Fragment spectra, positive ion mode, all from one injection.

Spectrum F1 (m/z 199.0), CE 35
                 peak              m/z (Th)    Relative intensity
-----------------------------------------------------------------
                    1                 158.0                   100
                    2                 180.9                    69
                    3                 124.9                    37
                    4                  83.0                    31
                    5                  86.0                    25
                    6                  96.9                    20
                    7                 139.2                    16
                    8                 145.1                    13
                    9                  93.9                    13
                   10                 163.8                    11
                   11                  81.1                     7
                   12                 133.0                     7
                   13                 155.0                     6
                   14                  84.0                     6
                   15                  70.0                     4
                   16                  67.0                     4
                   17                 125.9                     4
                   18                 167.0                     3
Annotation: Reads as inorganic or metal-containing ion. Confidence 0.65. Retention time: 31.1 min.

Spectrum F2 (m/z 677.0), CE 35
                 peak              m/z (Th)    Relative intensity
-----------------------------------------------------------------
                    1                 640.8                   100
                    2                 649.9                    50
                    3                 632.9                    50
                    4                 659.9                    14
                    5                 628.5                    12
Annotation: Reads as inorganic or metal-containing ion. Confidence 0.65. Retention time: 31.4 min.

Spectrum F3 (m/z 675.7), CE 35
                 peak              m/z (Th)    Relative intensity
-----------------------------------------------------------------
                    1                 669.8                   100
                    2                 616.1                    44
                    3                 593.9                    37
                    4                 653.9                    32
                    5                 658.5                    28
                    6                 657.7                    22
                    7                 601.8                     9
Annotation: Reads as inorganic or metal-containing ion. Confidence 0.65. Retention time: 31.5 min.

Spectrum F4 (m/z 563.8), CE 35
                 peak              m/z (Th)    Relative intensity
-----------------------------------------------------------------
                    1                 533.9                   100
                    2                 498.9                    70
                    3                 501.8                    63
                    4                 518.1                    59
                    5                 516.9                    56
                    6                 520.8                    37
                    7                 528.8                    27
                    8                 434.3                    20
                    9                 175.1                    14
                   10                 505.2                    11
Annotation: Reads as inorganic or metal-containing ion. Confidence 0.65. Retention time: 31.5 min.

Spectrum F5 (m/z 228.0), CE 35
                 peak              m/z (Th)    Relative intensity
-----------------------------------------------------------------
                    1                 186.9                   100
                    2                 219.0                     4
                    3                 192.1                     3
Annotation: Reads as inorganic or metal-containing ion. Confidence 0.65. Retention time: 31.6 min.

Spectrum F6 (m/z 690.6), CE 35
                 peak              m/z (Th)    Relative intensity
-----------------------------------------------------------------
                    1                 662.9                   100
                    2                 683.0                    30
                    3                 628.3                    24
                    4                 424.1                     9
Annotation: Reads as inorganic or metal-containing ion. Confidence 0.65. Retention time: 32.3 min.

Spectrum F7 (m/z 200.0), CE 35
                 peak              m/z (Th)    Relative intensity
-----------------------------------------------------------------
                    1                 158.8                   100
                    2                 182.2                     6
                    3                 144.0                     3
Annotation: Reads as inorganic or metal-containing ion. Confidence 0.65. Retention time: 32.4 min.

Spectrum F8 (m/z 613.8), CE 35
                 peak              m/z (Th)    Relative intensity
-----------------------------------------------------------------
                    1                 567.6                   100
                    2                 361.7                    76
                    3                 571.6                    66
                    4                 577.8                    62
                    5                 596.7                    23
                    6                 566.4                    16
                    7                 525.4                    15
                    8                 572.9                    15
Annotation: Reads as inorganic or metal-containing ion. Confidence 0.65. The spectrum may be mixed. Retention time: 32.4 min.

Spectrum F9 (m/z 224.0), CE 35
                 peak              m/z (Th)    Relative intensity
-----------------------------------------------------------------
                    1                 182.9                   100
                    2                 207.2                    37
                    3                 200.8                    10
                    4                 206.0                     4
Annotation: Reads as inorganic or metal-containing ion. Confidence 0.65. The spectrum may be mixed. Retention time: 32.9 min.

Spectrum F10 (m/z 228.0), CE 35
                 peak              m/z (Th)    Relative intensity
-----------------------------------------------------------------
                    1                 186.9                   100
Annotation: Reads as inorganic or metal-containing ion. Confidence 0.65. The spectrum may be mixed. Retention time: 33.2 min.

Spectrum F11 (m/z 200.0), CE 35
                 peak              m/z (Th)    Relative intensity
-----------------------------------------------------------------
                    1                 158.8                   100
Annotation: Reads as inorganic or metal-containing ion. Confidence 0.65. Retention time: 33.2 min.

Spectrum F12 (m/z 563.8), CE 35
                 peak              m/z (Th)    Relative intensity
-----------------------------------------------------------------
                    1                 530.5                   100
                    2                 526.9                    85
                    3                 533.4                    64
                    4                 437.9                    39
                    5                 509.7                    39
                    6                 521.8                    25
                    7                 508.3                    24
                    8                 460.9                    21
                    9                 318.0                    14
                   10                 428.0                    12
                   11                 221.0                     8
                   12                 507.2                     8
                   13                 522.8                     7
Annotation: Reads as inorganic or metal-containing ion. Confidence 0.65. Retention time: 33.3 min.

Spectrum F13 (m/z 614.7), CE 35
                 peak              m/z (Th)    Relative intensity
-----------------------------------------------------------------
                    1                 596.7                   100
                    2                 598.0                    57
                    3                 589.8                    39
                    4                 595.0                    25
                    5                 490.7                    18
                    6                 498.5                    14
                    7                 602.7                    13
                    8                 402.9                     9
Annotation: Reads as inorganic or metal-containing ion. Confidence 0.65. Retention time: 33.4 min.

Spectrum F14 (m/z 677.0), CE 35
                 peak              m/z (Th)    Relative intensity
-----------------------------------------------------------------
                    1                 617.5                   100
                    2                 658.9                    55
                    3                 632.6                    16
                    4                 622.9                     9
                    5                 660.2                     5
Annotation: Reads as inorganic or metal-containing ion. Confidence 0.65. Retention time: 33.6 min.

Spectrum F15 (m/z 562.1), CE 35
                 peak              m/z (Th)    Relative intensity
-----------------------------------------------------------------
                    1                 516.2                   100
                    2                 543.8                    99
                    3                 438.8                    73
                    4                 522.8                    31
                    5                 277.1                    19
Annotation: Reads as inorganic or metal-containing ion. Confidence 0.65. The spectrum may be mixed. Retention time: 33.7 min.

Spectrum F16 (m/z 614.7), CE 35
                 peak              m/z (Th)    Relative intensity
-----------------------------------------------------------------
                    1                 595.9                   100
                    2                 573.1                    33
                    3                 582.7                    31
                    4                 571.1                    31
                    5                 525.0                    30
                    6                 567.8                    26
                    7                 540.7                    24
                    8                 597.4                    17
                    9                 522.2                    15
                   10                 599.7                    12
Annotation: Reads as inorganic or metal-containing ion. Confidence 0.65. Retention time: 33.9 min.

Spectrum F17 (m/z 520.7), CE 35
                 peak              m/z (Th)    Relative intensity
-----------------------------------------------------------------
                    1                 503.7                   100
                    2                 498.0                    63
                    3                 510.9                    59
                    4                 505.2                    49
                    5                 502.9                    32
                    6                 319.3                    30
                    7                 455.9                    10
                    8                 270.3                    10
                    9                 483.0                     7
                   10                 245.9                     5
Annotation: Reads as inorganic or metal-containing ion. Confidence 0.65. The spectrum may be mixed. Retention time: 34.1 min.

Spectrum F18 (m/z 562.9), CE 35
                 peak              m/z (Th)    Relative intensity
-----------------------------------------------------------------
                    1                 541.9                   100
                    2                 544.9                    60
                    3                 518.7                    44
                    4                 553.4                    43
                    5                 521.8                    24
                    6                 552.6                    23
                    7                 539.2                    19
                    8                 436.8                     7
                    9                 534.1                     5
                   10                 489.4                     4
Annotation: Reads as inorganic or metal-containing ion. Confidence 0.65. Retention time: 34.2 min.

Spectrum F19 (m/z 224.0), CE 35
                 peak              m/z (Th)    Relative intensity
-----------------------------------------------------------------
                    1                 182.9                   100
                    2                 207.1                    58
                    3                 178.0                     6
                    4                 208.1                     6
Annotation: Reads as inorganic or metal-containing ion. A better scan would help confirm this. Confidence 0.78. The spectrum may be mixed. Retention time: 34.2 min.

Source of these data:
MS platform: LTQ-FT (Thermo Fisher Scientific)
Sample metadata: a blank or control run
Title: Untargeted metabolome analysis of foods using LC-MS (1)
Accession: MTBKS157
